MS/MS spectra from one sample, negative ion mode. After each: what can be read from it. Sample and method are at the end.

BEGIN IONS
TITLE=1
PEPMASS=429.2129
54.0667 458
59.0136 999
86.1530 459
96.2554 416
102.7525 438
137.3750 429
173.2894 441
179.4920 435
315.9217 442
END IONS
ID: Ion formula probably C21H33O9-. This scan alone may not settle the call. Some main peaks are unassigned, so the spectrum may be mixed. The spectrum may be mixed. Elutes at 11.1 min. Energy setting: 30.

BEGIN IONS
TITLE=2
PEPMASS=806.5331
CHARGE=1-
203.1806 50 C15H23-
257.2274 212 C19H29-
295.2647 74 C19H35O2-
296.2681 82
301.2172 999 C20H29O2-
302.2206 144
303.2227 37
403.2614 41 C21H40O5P-
522.3203 123 C25H49NO8P-
806.5363 223 precursor
END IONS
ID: Ion formula probably C45H77NO9P-. Confidence 0.64. Elutes at 11.1 min. Energy setting: 30.
Structure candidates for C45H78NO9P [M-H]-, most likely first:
  CCC=CCC=CCC=CCC=CCC=CCCCC(=O)OC(COC(C)=O)COP(=O)(O)OCCNC(=O)CCCCCCCCCCCCCCCCC 7%
  CCC=CCC=CCC=CCC=CCC=CCCCC(=O)OCC(COP(=O)(O)OCCNC(=O)CCCCC)OC(=O)CCCCCCCCCCCCC 5%
  CCC=CCC=CCC=CCC=CCC=CCCCC(=O)OCC(COP(=O)(O)OCCNC(=O)CCCCCCCCC)OC(=O)CCCCCCCCC 3%
  other 85%

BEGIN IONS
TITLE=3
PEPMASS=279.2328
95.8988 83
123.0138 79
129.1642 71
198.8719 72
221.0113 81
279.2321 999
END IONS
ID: Ion formula probably C18H31O2-. This scan alone may not settle the call. Elutes at 11.1 min. Energy setting: 30.

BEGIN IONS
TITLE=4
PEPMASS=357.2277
51.6377 397
59.0139 999 C2H3O2-
87.0090 578 C3H3O3-
249.4572 351
END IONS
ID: Ion formula probably C19H33O6-. Confidence 0.78. The spectrum may be mixed. Elutes at 11.1 min. Energy setting: 30.

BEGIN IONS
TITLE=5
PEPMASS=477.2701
59.0137 999 C2H3O2-
82.1096 187
172.8466 231
284.6866 195
328.1585 212
END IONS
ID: Ion formula probably C23H41O10-. This ion alone may not settle the call. Confidence 0.84. The spectrum may be mixed. Elutes at 11.1 min. Energy setting: 30.

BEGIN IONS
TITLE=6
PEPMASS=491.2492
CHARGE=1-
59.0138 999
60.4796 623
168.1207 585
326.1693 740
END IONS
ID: Ion formula probably C23H39O11-. This scan alone may not settle the call. Some main peaks are unassigned, so the spectrum may be mixed. The spectrum may be mixed. Elutes at 11.1 min. Energy setting: 30.

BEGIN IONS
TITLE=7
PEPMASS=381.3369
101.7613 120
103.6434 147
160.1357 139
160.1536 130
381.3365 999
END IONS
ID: Ion formula probably C24H45O3-. This scan alone may not settle the call. The spectrum may be mixed. Elutes at 11.1 min. Energy setting: 30.

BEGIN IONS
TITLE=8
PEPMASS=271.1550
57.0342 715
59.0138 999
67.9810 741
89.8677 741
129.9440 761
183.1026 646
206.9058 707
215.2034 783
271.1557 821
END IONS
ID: Ion formula probably C14H23O5-. This scan alone may not settle the call. The spectrum may be mixed. Elutes at 11.1 min. Energy setting: 30.

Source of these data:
Organism: Caenorhabditis elegans
Acquired on: Thermo Orbitrap ID-X Tribrid
Study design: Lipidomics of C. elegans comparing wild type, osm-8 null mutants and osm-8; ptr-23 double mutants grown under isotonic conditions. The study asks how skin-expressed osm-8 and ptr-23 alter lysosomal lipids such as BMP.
Sample metadata: medium: NGM plates with OP50, 51 mM NaCl; material: whole worms (day 1 adults); time: day 1 adult; genotype: wild type; method: negative mode lipidomics, C18
Dataset: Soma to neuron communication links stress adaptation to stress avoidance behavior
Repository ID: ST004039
